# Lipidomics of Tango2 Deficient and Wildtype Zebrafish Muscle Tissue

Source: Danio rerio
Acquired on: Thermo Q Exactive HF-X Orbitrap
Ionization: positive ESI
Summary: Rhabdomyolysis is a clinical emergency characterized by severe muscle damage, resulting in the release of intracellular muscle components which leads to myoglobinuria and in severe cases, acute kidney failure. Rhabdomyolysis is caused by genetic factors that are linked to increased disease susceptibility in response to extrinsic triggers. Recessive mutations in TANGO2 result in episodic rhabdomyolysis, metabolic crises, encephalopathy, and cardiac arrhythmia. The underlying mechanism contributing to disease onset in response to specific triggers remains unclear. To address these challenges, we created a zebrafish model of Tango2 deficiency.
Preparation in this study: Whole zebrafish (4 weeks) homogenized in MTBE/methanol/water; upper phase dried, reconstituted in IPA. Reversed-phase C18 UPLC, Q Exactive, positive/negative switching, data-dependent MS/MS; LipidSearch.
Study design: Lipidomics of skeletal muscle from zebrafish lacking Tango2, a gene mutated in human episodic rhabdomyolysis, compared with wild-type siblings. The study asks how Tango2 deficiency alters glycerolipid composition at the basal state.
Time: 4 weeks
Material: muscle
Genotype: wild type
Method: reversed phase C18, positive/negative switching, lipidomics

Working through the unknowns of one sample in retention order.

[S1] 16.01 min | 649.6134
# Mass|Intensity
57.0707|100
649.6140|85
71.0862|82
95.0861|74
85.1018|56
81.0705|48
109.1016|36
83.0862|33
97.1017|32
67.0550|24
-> Peaks explained: 95.0861 C7H11+, 85.1018 C6H13+, 71.0862 C5H11+, 57.0707 C4H9+. Best ion formula, uncertain: C42H81O4+. Confidence 0.68.

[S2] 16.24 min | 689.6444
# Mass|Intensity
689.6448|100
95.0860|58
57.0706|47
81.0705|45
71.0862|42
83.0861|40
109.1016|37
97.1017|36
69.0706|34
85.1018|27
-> Fragment formulas: 95.0860 C7H11+, 81.0705 C6H9+, 71.0862 C5H11+, 57.0706 C4H9+. Best ion formula, uncertain: C45H85O4+. Confidence 0.86.

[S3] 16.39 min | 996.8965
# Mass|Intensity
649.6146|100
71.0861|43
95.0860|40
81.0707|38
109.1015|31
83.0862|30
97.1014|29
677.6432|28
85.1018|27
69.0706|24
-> Fragments: 649.6146 C42H81O4+, 95.0860 C7H11+, 71.0861 C5H11+. Ion C64H118NO6+, likely [M+NH4]+ of C64H114O6; structure open. Class: Glycerolipids. Confidence 0.97.

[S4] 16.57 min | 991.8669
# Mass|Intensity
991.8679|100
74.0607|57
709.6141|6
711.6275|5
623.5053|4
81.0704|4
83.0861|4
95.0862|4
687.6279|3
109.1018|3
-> Ion formula C63H116NaO6+; adduct and structure open. This scan alone may not settle the call.

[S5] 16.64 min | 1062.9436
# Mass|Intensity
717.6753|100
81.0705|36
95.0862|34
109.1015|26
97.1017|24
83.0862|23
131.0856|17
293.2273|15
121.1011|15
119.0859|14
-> Assigned ions: 109.1015 C8H13+, 95.0862 C7H11+, 81.0705 C6H9+. Ion formula C69H124NO6+; adduct and structure open. Class: Glycerolipids. Confidence 0.98.

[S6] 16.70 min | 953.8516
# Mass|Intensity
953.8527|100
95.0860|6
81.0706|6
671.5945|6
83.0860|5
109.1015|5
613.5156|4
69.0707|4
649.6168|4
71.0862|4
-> Best ion formula, uncertain: C60H114NaO6+. This scan alone may not settle the call. Confidence 0.70.

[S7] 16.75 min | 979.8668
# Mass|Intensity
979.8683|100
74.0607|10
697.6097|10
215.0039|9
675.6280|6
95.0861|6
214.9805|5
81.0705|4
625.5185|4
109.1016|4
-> Ion formula C62H116NaO6+; adduct and structure open. Class: Glycerolipids. This ion alone may not settle the call. Confidence 0.97.

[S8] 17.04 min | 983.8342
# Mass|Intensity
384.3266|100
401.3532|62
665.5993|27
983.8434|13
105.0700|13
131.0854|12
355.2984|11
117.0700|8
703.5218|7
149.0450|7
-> By mass alone: 131.0854 C10H11+, 117.0700 C9H9+, 105.0700 C8H9+.

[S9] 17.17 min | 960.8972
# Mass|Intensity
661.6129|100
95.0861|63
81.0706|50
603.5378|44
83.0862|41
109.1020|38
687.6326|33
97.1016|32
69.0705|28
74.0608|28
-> Fragment formulas: 603.5378 C39H71O4+, 95.0861 C7H11+, 83.0862 C6H11+, 81.0706 C6H9+. Ion formula C61H118NO6+; adduct and structure open. Class: Glycerolipids. Confidence 1.00.

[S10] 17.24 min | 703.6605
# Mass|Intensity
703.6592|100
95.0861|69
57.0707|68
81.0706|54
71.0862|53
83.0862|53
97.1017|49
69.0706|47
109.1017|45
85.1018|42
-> Fragments: 97.1017 C7H13+, 95.0861 C7H11+, 83.0862 C6H11+, 81.0706 C6H9+, 71.0862 C5H11+, 57.0707 C4H9+. Best ion formula, uncertain: C46H87O4+. Confidence 0.69.

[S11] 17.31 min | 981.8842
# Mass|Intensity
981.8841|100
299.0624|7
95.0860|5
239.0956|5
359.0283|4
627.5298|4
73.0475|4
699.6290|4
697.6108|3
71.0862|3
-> Ion formula C62H118NaO6+; adduct and structure open. This ion alone may not settle the call.

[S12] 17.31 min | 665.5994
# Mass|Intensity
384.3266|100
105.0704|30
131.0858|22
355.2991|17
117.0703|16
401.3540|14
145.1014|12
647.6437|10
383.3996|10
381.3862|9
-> Fragment formulas: 401.3540 C26H45N2O+, 384.3266 C26H42NO+, 145.1014 C11H13+, 131.0858 C10H11+, 117.0703 C9H9+, 105.0704 C8H9+. Best ion formula, uncertain: C44H77N2O2+. Confidence 0.53.
Structure candidates for C44H76N2O2 [M+H]+, most likely first: CCCCCCCCC=CCCCCCCCC(=O)NCc1cccc(CNC(=O)CCCCCCCC=CCCCCCCCC)c1 0.08 | CCCCCCCCC=CCCCCCCCC(=O)NCc1ccc(CNC(=O)CCCCCCCC=CCCCCCCCC)cc1 0.05 | other 0.87

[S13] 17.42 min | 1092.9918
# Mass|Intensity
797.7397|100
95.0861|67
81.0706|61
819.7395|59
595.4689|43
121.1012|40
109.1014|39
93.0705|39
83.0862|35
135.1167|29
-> Assigned ions: 797.7397 C53H97O4+, 121.1012 C9H13+, 109.1014 C8H13+, 95.0861 C7H11+, 93.0705 C7H9+, 81.0706 C6H9+. Ion C71H130NO6+, likely [M+NH4]+ of C71H126O6; structure open. Confidence 0.87.

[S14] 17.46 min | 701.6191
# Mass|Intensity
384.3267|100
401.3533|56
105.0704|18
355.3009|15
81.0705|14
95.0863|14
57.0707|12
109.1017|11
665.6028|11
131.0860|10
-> Main product ions: 401.3533 C26H45N2O+, 384.3267 C26H42NO+, 355.3009 C25H39O+, 105.0704 C8H9+. Best ion formula, uncertain: C44H81N2O4+. Confidence 0.64.
Structure candidates for C44H80N2O4 [M+H]+, most likely first: CCCCCCC(O)CCCCCCCCCCC(=O)NCc1cccc(CNC(=O)CCCCCCCCCCC(O)CCCCCC)c1 0.31 | CCCCCCC(O)CCCCCCCCCCC(=O)NCc1ccc(CNC(=O)CCCCCCCCCCC(O)CCCCCC)cc1 0.08 | CCC(O)CCCCCCCCCCCCCCC(=O)NCc1cccc(CNC(=O)CCCCCCCCCCCCCCC(O)CC)c1 0.03 | CCCC(O)CCCCCCCCCCCCCC(=O)NCc1cccc(CNC(=O)CCCCCCCCCCCCCC(O)CCC)c1 0.03 | other 0.55

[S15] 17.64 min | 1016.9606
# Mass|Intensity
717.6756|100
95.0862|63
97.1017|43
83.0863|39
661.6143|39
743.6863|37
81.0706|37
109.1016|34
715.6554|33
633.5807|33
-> Peaks explained: 97.1017 C7H13+, 95.0862 C7H11+, 83.0863 C6H11+. Ion formula C65H126NO6+; adduct and structure open. Class: Glycerolipids. Confidence 0.99.

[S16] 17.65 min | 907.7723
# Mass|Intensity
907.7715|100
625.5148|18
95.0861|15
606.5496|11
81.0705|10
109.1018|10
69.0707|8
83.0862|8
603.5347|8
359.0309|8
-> Fragment formulas: 95.0861 C7H11+, 81.0705 C6H9+. Ion formula C57H104NaO6+; adduct and structure open. Class: Glycerolipids. Confidence 0.98.

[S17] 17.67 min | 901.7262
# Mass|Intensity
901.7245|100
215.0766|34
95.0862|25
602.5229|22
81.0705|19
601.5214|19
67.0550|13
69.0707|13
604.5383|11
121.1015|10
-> Fragments: 95.0862 C7H11+, 81.0705 C6H9+. Best ion formula, uncertain: C57H98NaO6+. Confidence 0.53. The spectrum may be mixed.

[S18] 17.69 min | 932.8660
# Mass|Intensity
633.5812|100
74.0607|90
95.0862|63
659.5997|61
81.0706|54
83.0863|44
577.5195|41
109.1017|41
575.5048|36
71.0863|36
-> Main product ions: 659.5997 C43H79O4+, 577.5195 C37H69O4+, 109.1017 C8H13+, 95.0862 C7H11+, 83.0863 C6H11+, 81.0706 C6H9+. Ion formula C59H114NO6+; adduct and structure open. Class: Glycerolipids. Confidence 1.00.

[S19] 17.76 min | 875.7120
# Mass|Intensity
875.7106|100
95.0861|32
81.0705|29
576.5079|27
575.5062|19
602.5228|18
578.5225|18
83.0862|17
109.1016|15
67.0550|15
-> Best ion formula, uncertain: C55H96NaO6+. The spectrum may be mixed.

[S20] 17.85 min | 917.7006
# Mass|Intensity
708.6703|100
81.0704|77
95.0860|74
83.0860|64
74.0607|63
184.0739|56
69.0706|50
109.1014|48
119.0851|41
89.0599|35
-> By mass alone: 95.0860 C7H11+, 83.0860 C6H11+, 81.0704 C6H9+.

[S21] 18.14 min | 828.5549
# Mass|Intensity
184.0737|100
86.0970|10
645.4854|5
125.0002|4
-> Assigned ions: 184.0737 C5H15NO4P+, 86.0970 C5H12N+. Probably PC 40:9, C48H78NO8P, as [M+H]+. Confidence 0.88.

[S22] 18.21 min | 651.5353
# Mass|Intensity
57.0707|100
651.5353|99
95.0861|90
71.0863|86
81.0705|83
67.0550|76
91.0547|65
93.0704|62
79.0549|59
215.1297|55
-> Fragments: 95.0861 C7H11+, 81.0705 C6H9+, 71.0863 C5H11+, 57.0707 C4H9+. Best ion formula, uncertain: C43H71O4+.

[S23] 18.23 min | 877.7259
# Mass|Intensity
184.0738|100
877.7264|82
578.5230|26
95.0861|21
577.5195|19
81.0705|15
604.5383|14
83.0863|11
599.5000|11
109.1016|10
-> By mass alone: 95.0861 C7H11+, 83.0863 C6H11+, 81.0705 C6H9+. The spectrum may be mixed.

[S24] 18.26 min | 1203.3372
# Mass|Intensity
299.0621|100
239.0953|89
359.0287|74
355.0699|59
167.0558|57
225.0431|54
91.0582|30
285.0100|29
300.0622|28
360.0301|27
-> Reads as siloxane background ion. Confidence 0.95.

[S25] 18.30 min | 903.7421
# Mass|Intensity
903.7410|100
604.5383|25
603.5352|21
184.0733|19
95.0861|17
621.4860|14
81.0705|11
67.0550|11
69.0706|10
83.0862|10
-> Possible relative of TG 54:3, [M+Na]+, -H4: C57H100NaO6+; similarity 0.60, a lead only. By mass alone: 95.0861 C7H11+, 81.0705 C6H9+, 67.0550 C5H7+.

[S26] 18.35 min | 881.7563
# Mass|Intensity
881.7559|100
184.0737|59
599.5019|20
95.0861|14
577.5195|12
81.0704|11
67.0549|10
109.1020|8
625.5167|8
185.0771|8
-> By mass alone: 95.0861 C7H11+, 81.0704 C6H9+, 67.0549 C5H7+.

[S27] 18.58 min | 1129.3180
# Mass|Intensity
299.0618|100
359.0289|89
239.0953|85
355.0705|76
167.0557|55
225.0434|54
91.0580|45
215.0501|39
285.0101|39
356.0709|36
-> Not annotated.

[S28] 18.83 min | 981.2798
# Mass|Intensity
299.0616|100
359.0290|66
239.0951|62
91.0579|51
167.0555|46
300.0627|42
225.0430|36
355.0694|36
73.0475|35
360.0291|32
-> Reads as siloxane background ion. Confidence 0.95.

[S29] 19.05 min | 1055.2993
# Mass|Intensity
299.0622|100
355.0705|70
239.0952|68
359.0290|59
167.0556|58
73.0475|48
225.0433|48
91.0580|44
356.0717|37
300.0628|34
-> Reads as siloxane background ion. Confidence 0.95.

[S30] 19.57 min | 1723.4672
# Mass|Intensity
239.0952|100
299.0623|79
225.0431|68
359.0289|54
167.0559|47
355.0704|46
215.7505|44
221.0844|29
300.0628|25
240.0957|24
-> Reads as siloxane background ion. Confidence 0.95.
